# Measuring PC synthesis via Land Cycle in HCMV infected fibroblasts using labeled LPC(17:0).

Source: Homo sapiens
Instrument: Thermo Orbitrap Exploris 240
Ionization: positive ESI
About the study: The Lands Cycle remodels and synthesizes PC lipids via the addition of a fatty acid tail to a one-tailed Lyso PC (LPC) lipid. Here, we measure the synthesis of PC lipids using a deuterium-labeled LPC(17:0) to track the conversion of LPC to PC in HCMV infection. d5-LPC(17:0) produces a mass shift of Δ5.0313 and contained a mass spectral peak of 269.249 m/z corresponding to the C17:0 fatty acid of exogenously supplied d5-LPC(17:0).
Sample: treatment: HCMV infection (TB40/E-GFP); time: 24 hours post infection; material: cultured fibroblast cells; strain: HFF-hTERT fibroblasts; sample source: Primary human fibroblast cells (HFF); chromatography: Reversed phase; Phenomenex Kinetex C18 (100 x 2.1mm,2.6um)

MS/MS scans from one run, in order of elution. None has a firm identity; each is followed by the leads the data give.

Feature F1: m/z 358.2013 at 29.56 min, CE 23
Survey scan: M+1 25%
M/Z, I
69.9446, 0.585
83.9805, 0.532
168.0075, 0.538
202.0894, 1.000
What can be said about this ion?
Ion formula probably C21H28NO4+. Some main peaks are unassigned, so the spectrum may be mixed.

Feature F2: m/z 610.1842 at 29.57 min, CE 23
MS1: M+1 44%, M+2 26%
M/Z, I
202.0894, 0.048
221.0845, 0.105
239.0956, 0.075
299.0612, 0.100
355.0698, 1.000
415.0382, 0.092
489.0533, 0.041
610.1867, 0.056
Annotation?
Likely siloxane background ion. Confidence 0.95.

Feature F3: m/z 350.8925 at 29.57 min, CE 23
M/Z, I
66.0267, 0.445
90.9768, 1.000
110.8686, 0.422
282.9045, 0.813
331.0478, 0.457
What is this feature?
Likely inorganic or metal-containing ion. Confidence 0.65.

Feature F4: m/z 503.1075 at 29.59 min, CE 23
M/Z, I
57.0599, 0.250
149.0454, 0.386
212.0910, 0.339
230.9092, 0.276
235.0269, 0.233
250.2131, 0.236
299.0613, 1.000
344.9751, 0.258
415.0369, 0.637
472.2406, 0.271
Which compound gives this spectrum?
Likely siloxane background ion. A better scan would help confirm this. Confidence 0.93.

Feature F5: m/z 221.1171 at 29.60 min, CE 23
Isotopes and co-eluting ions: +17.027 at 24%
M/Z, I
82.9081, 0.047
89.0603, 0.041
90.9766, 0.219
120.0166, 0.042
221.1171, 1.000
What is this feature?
Ion formula probably C13H17O3+.

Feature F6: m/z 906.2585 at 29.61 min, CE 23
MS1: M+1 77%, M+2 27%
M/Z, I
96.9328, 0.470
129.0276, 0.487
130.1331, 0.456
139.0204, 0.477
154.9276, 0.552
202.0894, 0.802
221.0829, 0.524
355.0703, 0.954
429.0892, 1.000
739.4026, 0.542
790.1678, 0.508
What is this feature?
Likely siloxane background ion. A better scan would help confirm this. Confidence 0.93.

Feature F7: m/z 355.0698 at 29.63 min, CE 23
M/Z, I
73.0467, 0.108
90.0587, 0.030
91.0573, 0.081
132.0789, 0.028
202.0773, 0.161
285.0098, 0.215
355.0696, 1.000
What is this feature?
Likely siloxane background ion. Confidence 0.95.

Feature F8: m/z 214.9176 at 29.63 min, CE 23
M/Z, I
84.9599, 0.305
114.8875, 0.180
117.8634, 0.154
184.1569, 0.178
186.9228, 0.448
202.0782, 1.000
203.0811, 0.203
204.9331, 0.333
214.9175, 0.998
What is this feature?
Likely inorganic or metal-containing ion. A better scan would help confirm this. Confidence 0.78.

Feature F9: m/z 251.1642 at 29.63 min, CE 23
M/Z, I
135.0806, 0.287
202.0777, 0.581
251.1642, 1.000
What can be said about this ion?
Ion formula probably C15H23O3+.

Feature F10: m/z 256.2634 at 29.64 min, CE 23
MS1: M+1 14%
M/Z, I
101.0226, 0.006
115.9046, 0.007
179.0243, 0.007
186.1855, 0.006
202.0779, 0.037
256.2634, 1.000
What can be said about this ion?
Ion formula probably C16H34NO+.

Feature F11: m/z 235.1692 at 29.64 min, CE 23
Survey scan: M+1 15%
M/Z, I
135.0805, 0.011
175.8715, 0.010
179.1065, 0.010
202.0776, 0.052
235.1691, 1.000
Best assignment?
Ion formula probably C15H23O2+.

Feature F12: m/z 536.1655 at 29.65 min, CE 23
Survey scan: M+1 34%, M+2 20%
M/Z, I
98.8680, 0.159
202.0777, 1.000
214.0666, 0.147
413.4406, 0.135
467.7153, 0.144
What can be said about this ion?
Likely siloxane background ion. A better scan would help confirm this. Confidence 0.93.

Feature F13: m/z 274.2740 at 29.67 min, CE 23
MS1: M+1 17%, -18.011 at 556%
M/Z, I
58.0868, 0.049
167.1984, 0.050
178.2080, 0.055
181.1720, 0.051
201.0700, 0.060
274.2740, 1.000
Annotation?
Ion formula probably C16H36NO2+.

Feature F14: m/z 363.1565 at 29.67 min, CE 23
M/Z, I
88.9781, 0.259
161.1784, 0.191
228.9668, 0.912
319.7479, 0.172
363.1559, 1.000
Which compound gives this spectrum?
Ion formula probably C21H24NaO4+. This ion alone may not settle the call. Some main peaks are unassigned, so the spectrum may be mixed.

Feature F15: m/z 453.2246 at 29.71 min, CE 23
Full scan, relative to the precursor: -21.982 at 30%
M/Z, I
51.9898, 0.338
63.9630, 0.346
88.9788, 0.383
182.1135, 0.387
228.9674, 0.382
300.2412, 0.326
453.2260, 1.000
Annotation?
Ion formula probably C25H34NaO6+. A better scan would help confirm this. Some main peaks are unassigned, so the spectrum may be mixed.

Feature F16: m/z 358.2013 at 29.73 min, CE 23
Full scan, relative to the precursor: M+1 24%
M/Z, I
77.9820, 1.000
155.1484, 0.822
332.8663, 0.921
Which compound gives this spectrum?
Ion formula probably C21H28NO4+.

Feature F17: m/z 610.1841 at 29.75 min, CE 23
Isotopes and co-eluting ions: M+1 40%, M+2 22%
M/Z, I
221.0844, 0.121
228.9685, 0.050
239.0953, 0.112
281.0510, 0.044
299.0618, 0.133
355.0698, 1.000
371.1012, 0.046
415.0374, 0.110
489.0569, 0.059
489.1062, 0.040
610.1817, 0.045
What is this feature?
Likely siloxane background ion. Confidence 0.95.

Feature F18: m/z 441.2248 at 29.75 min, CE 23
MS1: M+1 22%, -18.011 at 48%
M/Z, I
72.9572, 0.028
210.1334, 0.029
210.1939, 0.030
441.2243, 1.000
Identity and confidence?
Ion formula probably C24H34NaO6+. This ion alone may not settle the call.

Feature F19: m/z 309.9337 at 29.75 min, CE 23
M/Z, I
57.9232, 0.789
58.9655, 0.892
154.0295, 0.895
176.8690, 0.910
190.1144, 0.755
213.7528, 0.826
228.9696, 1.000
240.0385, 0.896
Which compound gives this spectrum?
Likely inorganic or metal-containing ion. Confidence 0.65.

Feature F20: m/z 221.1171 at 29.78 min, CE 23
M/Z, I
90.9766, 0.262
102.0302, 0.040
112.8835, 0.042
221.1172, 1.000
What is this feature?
Ion formula probably C13H17O3+. Possibly formed in the source.

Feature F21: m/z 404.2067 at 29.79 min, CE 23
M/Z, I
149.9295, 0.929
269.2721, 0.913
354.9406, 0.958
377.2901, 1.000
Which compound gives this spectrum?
Ion formula probably C22H30NO6+. A better scan would help confirm this. Some main peaks are unassigned, so the spectrum may be mixed.

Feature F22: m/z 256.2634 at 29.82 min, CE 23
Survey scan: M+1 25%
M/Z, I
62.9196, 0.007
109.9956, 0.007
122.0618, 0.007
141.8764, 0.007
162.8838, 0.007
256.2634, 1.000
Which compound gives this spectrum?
The ion is C16H34NO+. A better scan would help confirm this.
